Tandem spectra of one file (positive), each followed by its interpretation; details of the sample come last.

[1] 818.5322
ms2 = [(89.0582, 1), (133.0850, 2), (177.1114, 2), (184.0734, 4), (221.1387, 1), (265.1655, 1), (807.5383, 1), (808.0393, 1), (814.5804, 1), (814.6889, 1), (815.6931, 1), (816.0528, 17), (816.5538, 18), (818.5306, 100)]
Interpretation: Best ion formula, uncertain: C46H77NO9P+. A better scan would help confirm this. RT = 7.8 min

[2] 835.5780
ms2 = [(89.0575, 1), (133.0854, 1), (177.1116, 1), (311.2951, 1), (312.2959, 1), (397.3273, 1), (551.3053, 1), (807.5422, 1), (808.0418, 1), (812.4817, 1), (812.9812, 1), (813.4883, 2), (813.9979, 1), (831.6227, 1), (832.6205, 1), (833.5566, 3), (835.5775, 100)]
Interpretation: Best ion formula, uncertain: C42H84NaO14+. Another ion of the same compound would help confirm this. RT = 7.8 min

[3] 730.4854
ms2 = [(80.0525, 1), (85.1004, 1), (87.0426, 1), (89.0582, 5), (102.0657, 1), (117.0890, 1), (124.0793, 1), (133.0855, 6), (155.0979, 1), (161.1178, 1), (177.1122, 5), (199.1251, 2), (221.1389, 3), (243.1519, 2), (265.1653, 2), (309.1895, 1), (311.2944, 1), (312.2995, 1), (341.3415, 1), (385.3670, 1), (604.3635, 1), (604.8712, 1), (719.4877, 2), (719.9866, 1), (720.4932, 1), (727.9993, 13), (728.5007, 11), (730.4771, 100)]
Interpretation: By mass alone: 133.0855 C6H13O3+, 85.1004 C6H13+. Often a marker: 133.0855 (polyethylene glycol unit); isomers are possible. RT = 7.9 min
